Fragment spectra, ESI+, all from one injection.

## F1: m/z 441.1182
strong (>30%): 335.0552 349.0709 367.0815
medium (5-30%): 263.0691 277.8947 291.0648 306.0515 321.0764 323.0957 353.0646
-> C23H21O9+; most likely C23H20O9 as [M+H]+. No structure assigned. It comes off at 685 s.

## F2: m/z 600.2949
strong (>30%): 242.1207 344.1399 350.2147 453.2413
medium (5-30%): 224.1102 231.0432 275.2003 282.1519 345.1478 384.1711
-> Ranked ion formulas (unconfirmed): C28H46N3O9S+, score 0.14. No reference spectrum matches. It comes off at 686 s.

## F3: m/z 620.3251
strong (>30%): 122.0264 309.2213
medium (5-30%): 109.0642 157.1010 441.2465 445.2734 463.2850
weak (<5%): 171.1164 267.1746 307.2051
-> Best ion formula, uncertain: C33H50NO8S+. Confidence 0.81. It comes off at 687 s.
Fragment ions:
445.2734 C30H37O3+
441.2465 C23H37O8+
309.2213 C22H29O+
307.2051 C22H27O+
267.1746 C19H23O+
171.1164 C13H15+
157.1010 C12H13+
122.0264 C3H8NO2S+
109.0642 C7H9O+

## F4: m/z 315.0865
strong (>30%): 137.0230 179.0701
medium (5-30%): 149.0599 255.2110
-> C17H15O6+; most likely C17H14O6 as [M+H]+. No structure assigned. Confidence 0.75. It comes off at 688 s.
Fragment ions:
179.0701 C10H11O3+
149.0599 C9H9O2+
137.0230 C7H5O3+

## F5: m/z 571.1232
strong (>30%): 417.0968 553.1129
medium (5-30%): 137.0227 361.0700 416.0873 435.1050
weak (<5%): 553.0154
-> Best ion formula, uncertain: C31H23O11+. This scan alone may not settle the call. Confidence 0.80. It comes off at 688 s.
Fragment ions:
553.1129 C31H21O10+ loss of H2O
435.1050 C24H19O8+
417.0968 C24H17O7+
361.0700 C21H13O6+
137.0227 C7H5O3+

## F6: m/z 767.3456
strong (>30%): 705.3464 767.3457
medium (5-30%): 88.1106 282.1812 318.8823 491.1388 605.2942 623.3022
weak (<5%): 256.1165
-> Best ion formula, uncertain: C36H56NaO16+. It comes off at 688 s.

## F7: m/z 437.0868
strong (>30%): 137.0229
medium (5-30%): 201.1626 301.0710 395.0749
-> Best ion formula, uncertain: C23H17O9+. Confidence 0.81. It comes off at 689 s.
Fragment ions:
395.0749 C21H15O8+ loss of C2H2O
137.0229 C7H5O3+

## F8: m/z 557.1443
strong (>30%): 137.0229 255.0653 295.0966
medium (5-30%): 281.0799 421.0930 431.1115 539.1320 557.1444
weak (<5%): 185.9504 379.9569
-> C31H25O10+; most likely C31H24O10 as [M+H]+. No structure assigned. Confidence 0.75. It comes off at 691 s.
Fragment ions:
557.1444 C31H25O10+ (precursor)
539.1320 C31H23O9+ loss of H2O
431.1115 C25H19O7+
295.0966 C18H15O4+
281.0799 C17H13O4+
255.0653 C15H11O4+
137.0229 C7H5O3+

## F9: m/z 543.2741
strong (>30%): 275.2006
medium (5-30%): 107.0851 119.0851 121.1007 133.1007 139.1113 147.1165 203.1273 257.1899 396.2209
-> By mass alone: 147.1165 C11H15+, 139.1113 C9H15O+, 133.1007 C10H13+, 121.1007 C9H13+, 119.0851 C9H11+, 107.0851 C8H11+. No confident formula. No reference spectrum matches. It comes off at 692 s.

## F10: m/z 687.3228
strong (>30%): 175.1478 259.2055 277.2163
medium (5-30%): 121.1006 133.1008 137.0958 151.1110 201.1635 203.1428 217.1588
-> By mass alone: 151.1110 C10H15O+, 137.0958 C9H13O+, 133.1008 C10H13+, 121.1006 C9H13+. No confident formula. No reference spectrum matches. It comes off at 692 s.

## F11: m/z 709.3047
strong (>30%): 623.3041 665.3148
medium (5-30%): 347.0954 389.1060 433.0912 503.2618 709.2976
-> Ranked ion formulas (unconfirmed): C35H49O15+, score 0.15. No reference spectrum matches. It comes off at 692 s.

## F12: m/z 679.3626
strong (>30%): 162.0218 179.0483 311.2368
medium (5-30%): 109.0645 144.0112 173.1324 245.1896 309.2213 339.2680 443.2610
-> By mass alone: 173.1324 C13H17+, 109.0645 C7H9O+. No confident formula. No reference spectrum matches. It comes off at 693 s.

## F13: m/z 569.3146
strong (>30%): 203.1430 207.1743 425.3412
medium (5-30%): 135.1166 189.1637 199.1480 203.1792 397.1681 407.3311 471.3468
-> C30H49O8S+; most likely C30H48O8S as [M+H]+. No structure assigned. Confidence 0.88. It comes off at 693 s.
Fragment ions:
471.3468 C30H47O4+ loss of H2O4S
425.3412 C29H45O2+
207.1743 C14H23O+
203.1792 C15H23+
203.1430 C14H19O+
199.1480 C15H19+
189.1637 C14H21+
135.1166 C10H15+

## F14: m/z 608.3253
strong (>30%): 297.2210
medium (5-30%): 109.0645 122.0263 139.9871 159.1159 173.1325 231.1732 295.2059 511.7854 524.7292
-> Best ion formula, uncertain: C30H51NNaO8S+. Another ion of the same compound would help confirm this. Confidence 0.89. It comes off at 694 s.
Fragment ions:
295.2059 C16H32NaOS+
231.1732 C16H23O+
173.1325 C13H17+
159.1159 C12H15+
122.0263 C3H8NO2S+
109.0645 C7H9O+

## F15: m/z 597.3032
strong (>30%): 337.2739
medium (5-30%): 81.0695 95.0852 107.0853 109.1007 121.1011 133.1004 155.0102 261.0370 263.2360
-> Ion formula C27H50O12P+; adduct and structure open. It comes off at 694 s.

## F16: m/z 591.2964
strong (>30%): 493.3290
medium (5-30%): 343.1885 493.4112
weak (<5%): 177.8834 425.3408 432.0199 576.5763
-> Ion formula C30H48NaO8S+; adduct and structure open. Another ion of the same compound would help confirm this. It comes off at 694 s.

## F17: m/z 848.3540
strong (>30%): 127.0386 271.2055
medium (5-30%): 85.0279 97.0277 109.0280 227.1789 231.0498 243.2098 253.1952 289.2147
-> C38H58NO20+; most likely C38H54O20 as [M+NH4]+. No structure assigned. Confidence 0.77. It comes off at 696 s.
Fragment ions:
289.2147 C19H29O2+
271.2055 C19H27O+
253.1952 C19H25+
243.2098 C18H27+
231.0498 C9H11O7+
227.1789 C17H23+
127.0386 C6H7O3+
109.0280 C6H5O2+
97.0277 C5H5O2+
85.0279 C4H5O2+

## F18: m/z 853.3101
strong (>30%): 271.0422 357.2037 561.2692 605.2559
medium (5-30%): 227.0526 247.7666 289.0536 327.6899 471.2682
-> C38H54NaO20+; most likely C38H54O20 as [M+Na]+. No structure assigned. Another ion of the same compound would help confirm this. Confidence 0.72. It comes off at 697 s.
Fragment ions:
561.2692 C30H41O10+
357.2037 C20H30NaO4+
271.0422 C9H12NaO8+
227.0526 C8H12NaO6+

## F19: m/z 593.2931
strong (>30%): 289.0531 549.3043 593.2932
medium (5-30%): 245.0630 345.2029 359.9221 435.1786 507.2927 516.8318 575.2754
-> Ion formula C29H46NaO11+; adduct and structure open. Likely class: Prenol lipids. Confidence 0.99. It comes off at 697 s.
Fragment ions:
593.2932 C29H46NaO11+ (precursor)
507.2927 C26H44NaO8+ loss of C3H2O3
345.2029 C19H30NaO4+
289.0531 C9H14NaO9+
245.0630 C8H14NaO7+

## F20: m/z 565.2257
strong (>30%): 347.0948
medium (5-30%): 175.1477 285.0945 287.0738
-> C26H38NaO12+; most likely C26H38O12 as [M+Na]+. No structure assigned. Confidence 0.82. It comes off at 699 s.
Fragment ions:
347.0948 C12H20NaO10+
287.0738 C10H16NaO8+
285.0945 C11H18NaO7+
175.1477 C13H19+

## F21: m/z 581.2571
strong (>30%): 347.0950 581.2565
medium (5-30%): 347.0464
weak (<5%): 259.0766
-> Best ion formula, uncertain: C27H42NaO12+. It comes off at 699 s.

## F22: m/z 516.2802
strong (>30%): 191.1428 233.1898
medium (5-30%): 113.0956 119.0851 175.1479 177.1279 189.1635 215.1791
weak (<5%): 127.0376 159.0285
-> Best ion formula, uncertain: C25H42NO10+. Confidence 0.57. It comes off at 700 s.
Fragment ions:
233.1898 C16H25O+
215.1791 C16H23+
191.1428 C13H19O+
189.1635 C14H21+
177.1279 C12H17O+
175.1479 C13H19+
159.0285 C6H7O5+
119.0851 C9H11+
113.0956 C7H13O+

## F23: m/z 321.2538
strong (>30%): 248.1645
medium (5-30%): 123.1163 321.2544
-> C19H33N2O2+; most likely C19H32N2O2 as [M+H]+. No structure assigned. Confidence 0.82. It comes off at 703 s.
Fragment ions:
321.2544 C19H33N2O2+ (precursor)
248.1645 C15H22NO2+ loss of C4H11N
123.1163 C9H15+

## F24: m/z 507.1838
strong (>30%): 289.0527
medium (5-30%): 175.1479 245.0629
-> Best ion formula, uncertain: C23H32NaO11+. Confidence 0.75. It comes off at 703 s.
Fragment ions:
289.0527 C9H14NaO9+
245.0629 C8H14NaO7+
175.1479 C13H19+

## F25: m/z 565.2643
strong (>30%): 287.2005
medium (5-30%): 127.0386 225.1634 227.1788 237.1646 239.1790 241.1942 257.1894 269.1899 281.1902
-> Best ion formula, uncertain: C29H41O11+. Confidence 0.81. It comes off at 705 s.
Fragment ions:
287.2005 C19H27O2+
281.1902 C20H25O+
269.1899 C19H25O+
257.1894 C18H25O+
241.1942 C18H25+
239.1790 C18H23+
227.1788 C17H23+
225.1634 C17H21+
127.0386 C6H7O3+

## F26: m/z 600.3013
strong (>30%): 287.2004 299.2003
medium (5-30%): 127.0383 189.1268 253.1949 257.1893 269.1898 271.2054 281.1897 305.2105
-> C29H46NO12+; most likely C29H42O12 as [M+NH4]+. No structure assigned. Confidence 0.86. It comes off at 706 s.
Fragment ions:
305.2105 C19H29O3+
299.2003 C20H27O2+
287.2004 C19H27O2+
281.1897 C20H25O+
271.2054 C19H27O+
269.1898 C19H25O+
257.1893 C18H25O+
253.1949 C19H25+
189.1268 C13H17O+
127.0383 C6H7O3+

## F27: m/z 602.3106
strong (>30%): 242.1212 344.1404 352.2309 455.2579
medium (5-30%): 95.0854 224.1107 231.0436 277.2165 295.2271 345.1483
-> By mass alone: 95.0854 C7H11+. No confident formula. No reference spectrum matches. It comes off at 707 s.

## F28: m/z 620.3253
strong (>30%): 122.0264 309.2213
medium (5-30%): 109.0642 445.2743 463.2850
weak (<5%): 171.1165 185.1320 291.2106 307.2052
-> Best ion formula, uncertain: C33H50NO8S+. Confidence 0.81. It comes off at 708 s.
Fragment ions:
463.2850 C27H43O4S+
309.2213 C22H29O+
307.2052 C22H27O+
291.2106 C22H27+
185.1320 C14H17+
171.1165 C13H15+
122.0264 C3H8NO2S+
109.0642 C7H9O+

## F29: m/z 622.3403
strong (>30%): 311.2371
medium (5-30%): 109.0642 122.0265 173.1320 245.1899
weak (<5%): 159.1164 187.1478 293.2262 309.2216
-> Best ion formula, uncertain: C33H52NO8S+. Confidence 0.63. It comes off at 710 s.
Fragment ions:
311.2371 C22H31O+
293.2262 C22H29+
245.1899 C17H25O+
187.1478 C14H19+
173.1320 C13H17+
159.1164 C12H15+
122.0265 C3H8NO2S+
109.0642 C7H9O+

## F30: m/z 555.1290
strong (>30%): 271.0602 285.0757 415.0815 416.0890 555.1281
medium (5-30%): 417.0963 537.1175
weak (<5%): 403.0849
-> Best ion formula, uncertain: C31H23O10+. This scan alone may not settle the call. Confidence 0.72. It comes off at 713 s.
Fragment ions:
555.1281 C31H23O10+ (precursor)
537.1175 C31H21O9+ loss of H2O
417.0963 C24H17O7+
416.0890 C24H16O7+•
285.0757 C16H13O5+
271.0602 C15H11O5+

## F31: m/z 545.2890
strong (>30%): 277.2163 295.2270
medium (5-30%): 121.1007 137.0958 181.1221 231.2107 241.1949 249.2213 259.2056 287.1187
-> Best ion formula, uncertain: C26H45N2O8S+. Confidence 0.56. It comes off at 716 s.
Fragment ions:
287.1187 C13H21NO4S+•
277.2163 C18H29O2+
259.2056 C18H27O+
249.2213 C17H29O+
241.1949 C18H25+
231.2107 C17H27+
181.1221 C11H17O2+
137.0958 C9H13O+
121.1007 C9H13+

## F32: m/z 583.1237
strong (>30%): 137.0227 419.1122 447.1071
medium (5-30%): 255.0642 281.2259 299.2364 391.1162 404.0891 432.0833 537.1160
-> Best ion formula, uncertain: C32H23O11+. Confidence 0.68. It comes off at 719 s.
Fragment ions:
537.1160 C31H21O9+ loss of CH2O2
447.1071 C25H19O8+
432.0833 C24H16O8+•
419.1122 C24H19O7+
404.0891 C23H16O7+•
255.0642 C15H11O4+
137.0227 C7H5O3+

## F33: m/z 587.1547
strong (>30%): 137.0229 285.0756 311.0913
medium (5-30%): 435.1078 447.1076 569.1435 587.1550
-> Best ion formula, uncertain: C32H27O11+. Confidence 0.83. It comes off at 723 s.
Fragment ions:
587.1550 C32H27O11+ (precursor)
569.1435 C32H25O10+ loss of H2O
311.0913 C18H15O5+
285.0756 C16H13O5+
137.0229 C7H5O3+

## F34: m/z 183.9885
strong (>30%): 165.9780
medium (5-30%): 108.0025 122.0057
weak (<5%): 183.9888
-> Tentatively 2-hydroxysulfanyl-1,3-benzothiazole, OSc1nc2ccccc2s1 (C7H5NOS2, [M+H]+). Confidence 0.59. It comes off at 724 s.
Candidates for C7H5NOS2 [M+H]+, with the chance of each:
2-hydroxysulfanyl-1,3-benzothiazole, OSc1nc2ccccc2s1, p=0.59
something else, p=0.41
Fragment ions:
183.9888 C7H6NOS2+ (precursor)
165.9780 C7H4NS2+ loss of H2O
122.0057 C6H4NS+ loss of CH2OS
108.0025 C6H4S+•

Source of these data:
Organism or sample type: Sorghum bicolor
Acquired on: Orbitrap Fusion
Method: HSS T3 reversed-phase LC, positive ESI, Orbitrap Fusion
Strain: accession PI29
Material: root
Project: Sorghum Root Metabolomics
Tags: Sorghum, root, plant
MassIVE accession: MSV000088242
